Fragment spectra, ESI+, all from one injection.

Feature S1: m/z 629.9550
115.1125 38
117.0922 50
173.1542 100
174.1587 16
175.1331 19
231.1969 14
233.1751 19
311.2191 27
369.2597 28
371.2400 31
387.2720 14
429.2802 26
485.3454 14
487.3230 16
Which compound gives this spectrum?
Low-mass fragments fit 173.1542 C10H21O2+, 115.1125 C7H15O+. No formula scored well. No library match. It comes off at 521 s.

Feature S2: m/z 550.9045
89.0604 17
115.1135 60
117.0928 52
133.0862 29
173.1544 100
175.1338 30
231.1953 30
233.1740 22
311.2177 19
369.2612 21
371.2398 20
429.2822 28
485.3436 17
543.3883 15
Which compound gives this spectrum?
Low-mass fragments fit 173.1544 C10H21O2+, 89.0604 C4H9O2+. Often a marker: 89.0604 (polyethylene glycol unit); isomers are possible. No formula scored well. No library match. It comes off at 490 s.

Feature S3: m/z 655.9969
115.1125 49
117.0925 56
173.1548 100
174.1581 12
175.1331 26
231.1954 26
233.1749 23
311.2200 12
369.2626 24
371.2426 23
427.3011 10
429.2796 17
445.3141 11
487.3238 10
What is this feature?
Low-mass fragments fit 173.1548 C10H21O2+, 115.1125 C7H15O+. No formula scored well. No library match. It comes off at 529 s.

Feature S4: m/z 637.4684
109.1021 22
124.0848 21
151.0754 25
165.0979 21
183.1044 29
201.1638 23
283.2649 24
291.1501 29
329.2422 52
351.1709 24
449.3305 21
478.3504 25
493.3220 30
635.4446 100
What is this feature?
Low-mass fragments fit 109.1021 C8H13+. No formula scored well. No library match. It comes off at 488 s.

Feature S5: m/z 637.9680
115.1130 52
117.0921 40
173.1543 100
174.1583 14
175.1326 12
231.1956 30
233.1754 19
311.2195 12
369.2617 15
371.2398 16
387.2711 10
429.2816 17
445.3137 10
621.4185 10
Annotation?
Low-mass fragments fit 173.1543 C10H21O2+, 117.0921 C6H13O2+. No formula scored well. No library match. It comes off at 520 s.

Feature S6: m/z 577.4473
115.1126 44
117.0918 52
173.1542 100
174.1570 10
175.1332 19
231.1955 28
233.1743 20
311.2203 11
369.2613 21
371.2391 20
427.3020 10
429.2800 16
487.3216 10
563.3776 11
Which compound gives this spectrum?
Ion formula probably C35H61O6+. A better scan would help confirm this. Confidence 0.83. It comes off at 500 s.
Peak assignments: 369.2613: C21H37O5+ | 311.2203: C18H31O4+ | 233.1743: C12H25O4+ | 231.1955: C13H27O3+ | 175.1332: C9H19O3+ | 173.1542: C10H21O2+ | 117.0918: C6H13O2+ | 115.1126: C7H15O+

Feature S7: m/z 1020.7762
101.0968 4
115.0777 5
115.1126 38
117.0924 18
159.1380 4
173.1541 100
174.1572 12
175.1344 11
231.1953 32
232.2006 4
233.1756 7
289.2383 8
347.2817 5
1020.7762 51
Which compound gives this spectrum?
Ion formula probably C52H110NO17+. Confidence 0.64. It comes off at 483 s.
Peak assignments: 1020.7762: C52H110NO17+ precursor | 289.2383: C16H33O4+ | 233.1756: C12H25O4+ | 231.1953: C13H27O3+ | 173.1541: C10H21O2+ | 159.1380: C9H19O2+ | 115.1126: C7H15O+
Candidates for C52H106O17 [M+NH4]+, with the chance of each: CCCCOCC(C)OCC(C)OCC(C)OCC(C)OCC(C)OCC(C)OCC(C)OCC(C)OCC(C)OCC(C)OCC(C)OCC(C)OCC(C)OCC(C)OCC(C)OCC(C)O, p=0.48 | none of these, p=0.52

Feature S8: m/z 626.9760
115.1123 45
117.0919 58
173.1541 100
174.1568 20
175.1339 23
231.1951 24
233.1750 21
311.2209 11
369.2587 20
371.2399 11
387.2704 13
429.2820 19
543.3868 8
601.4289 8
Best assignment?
Low-mass fragments fit 173.1541 C10H21O2+, 117.0919 C6H13O2+, 115.1123 C7H15O+. No formula scored well. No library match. It comes off at 521 s.

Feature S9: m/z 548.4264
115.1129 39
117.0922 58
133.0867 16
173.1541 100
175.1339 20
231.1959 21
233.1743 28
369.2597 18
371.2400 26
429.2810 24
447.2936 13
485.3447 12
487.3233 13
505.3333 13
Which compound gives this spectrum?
Low-mass fragments fit 173.1541 C10H21O2+, 133.0867 C6H13O3+. Often a marker: 133.0867 (polyethylene glycol unit); isomers are possible. No formula scored well. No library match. It comes off at 490 s.

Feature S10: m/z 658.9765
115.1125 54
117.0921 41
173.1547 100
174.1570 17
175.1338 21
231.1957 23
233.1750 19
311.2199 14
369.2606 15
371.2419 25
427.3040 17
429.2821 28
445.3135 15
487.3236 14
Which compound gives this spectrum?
Low-mass fragments fit 173.1547 C10H21O2+, 115.1125 C7H15O+. No formula scored well. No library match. It comes off at 530 s.

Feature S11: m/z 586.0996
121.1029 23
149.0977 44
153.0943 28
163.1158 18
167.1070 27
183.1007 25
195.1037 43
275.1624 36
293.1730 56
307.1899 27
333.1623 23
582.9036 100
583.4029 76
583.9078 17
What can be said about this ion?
No formula scored well. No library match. It comes off at 506 s.

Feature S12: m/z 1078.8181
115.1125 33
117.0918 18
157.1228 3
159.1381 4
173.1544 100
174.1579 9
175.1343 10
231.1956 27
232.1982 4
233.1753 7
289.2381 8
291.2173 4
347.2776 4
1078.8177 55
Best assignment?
Low-mass fragments fit 173.1544 C10H21O2+, 117.0918 C6H13O2+, 115.1125 C7H15O+. No formula scored well. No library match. It comes off at 491 s.

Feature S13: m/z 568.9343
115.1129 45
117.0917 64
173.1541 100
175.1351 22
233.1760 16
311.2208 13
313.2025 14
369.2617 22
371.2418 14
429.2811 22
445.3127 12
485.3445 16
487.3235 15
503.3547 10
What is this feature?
Low-mass fragments fit 117.0917 C6H13O2+. No formula scored well. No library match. It comes off at 502 s.

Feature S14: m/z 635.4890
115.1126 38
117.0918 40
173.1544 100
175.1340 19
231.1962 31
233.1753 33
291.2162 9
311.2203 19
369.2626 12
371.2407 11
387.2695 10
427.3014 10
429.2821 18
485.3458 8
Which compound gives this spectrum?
Ion formula probably C38H67O7+. A better scan would help confirm this. Confidence 0.83. It comes off at 518 s.
Peak assignments: 485.3458: C27H49O7+ loss of C11H18 | 429.2821: C23H41O7+ | 371.2407: C20H35O6+ | 369.2626: C21H37O5+ | 311.2203: C18H31O4+ | 291.2162: C15H31O5+ | 233.1753: C12H25O4+ | 231.1962: C13H27O3+ | 175.1340: C9H19O3+ | 173.1544: C10H21O2+ | 117.0918: C6H13O2+ | 115.1126: C7H15O+

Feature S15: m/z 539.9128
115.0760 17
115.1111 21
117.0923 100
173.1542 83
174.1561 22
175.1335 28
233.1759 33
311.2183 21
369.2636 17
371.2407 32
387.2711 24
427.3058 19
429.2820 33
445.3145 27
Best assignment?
Low-mass fragments fit 173.1542 C10H21O2+, 115.0760 C6H11O2+. No formula scored well. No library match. It comes off at 490 s.

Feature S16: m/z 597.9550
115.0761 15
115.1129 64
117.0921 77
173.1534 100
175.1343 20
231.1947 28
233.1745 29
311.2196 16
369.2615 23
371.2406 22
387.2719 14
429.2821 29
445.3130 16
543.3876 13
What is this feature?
Low-mass fragments fit 115.0761 C6H11O2+. No formula scored well. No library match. It comes off at 509 s.

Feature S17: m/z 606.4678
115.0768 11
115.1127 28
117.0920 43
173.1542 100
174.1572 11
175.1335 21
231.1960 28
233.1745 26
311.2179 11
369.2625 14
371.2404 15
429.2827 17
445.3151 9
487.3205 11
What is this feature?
Low-mass fragments fit 173.1542 C10H21O2+, 117.0920 C6H13O2+, 115.1127 C7H15O+. No formula scored well. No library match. It comes off at 508 s.

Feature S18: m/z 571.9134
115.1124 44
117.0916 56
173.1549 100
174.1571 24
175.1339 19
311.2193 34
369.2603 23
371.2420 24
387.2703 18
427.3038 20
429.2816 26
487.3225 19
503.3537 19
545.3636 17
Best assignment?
Low-mass fragments fit 117.0916 C6H13O2+, 115.1124 C7H15O+. No formula scored well. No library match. It comes off at 503 s.

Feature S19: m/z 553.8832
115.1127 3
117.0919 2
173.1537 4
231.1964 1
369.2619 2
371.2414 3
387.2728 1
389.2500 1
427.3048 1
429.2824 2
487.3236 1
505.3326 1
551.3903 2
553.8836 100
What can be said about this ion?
Low-mass fragments fit 117.0919 C6H13O2+, 115.1127 C7H15O+. No formula scored well. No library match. It comes off at 491 s.

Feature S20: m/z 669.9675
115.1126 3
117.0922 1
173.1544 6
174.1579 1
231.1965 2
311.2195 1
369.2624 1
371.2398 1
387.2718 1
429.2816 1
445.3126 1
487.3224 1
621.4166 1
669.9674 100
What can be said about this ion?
Low-mass fragments fit 173.1544 C10H21O2+, 115.1126 C7H15O+. No formula scored well. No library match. It comes off at 529 s.

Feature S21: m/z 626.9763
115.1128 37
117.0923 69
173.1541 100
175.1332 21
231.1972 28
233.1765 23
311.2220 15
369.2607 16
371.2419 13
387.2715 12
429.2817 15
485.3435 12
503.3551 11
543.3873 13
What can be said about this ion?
Low-mass fragments fit 173.1541 C10H21O2+, 115.1128 C7H15O+. No formula scored well. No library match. It comes off at 519 s.

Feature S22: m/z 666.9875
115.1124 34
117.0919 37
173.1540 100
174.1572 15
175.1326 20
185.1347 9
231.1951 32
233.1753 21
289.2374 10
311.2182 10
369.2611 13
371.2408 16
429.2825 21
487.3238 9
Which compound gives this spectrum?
Low-mass fragments fit 117.0919 C6H13O2+, 115.1124 C7H15O+. No formula scored well. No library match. It comes off at 527 s.

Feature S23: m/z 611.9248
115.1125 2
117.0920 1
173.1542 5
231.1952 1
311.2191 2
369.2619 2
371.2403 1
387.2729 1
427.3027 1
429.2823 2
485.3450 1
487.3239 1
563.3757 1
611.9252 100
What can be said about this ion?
Low-mass fragments fit 173.1542 C10H21O2+, 117.0920 C6H13O2+, 115.1125 C7H15O+. No formula scored well. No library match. It comes off at 510 s.

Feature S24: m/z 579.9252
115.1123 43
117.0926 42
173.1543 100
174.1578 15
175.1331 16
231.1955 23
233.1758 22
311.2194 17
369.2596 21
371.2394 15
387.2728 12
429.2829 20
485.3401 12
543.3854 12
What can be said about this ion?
Low-mass fragments fit 173.1543 C10H21O2+, 115.1123 C7H15O+. No formula scored well. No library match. It comes off at 500 s.

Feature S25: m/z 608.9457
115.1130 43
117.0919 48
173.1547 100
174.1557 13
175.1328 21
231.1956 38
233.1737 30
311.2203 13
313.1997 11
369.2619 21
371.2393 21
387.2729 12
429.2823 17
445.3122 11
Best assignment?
Low-mass fragments fit 173.1547 C10H21O2+, 117.0919 C6H13O2+. No formula scored well. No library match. It comes off at 508 s.

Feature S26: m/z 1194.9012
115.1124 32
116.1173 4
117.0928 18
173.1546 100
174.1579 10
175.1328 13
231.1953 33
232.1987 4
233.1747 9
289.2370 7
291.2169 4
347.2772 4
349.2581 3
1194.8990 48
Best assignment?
Low-mass fragments fit 173.1546 C10H21O2+, 115.1124 C7H15O+. No formula scored well. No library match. It comes off at 512 s.

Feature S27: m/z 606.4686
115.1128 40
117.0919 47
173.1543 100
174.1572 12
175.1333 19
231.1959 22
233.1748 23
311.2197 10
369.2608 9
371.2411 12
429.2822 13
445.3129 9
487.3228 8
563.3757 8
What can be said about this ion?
Low-mass fragments fit 173.1543 C10H21O2+, 117.0919 C6H13O2+, 115.1128 C7H15O+. No formula scored well. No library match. It comes off at 511 s.

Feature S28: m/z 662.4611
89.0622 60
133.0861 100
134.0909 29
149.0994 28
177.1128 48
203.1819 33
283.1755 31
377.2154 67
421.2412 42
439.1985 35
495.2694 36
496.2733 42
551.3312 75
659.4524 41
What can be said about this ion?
No formula scored well. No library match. It comes off at 486 s.

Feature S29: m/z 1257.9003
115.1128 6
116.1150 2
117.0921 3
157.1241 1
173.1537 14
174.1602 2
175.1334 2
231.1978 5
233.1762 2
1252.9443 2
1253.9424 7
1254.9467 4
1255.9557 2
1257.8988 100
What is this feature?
Low-mass fragments fit 174.1602 C8H20N3O+, 117.0921 C6H13O2+, 115.1128 C7H15O+. No formula scored well. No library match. It comes off at 523 s.

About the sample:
Source: Homo sapiens
MS platform: maXis
This injection: clinical group: transplant recipients, chronic illness; time: clinic visit; side: Left; extract: methanol 100%; material: hand skin swab; method: reverse phase C18, ESI positive, maXis Impact HD; treatment: immunosuppressant therapy after organ transplant
Dataset: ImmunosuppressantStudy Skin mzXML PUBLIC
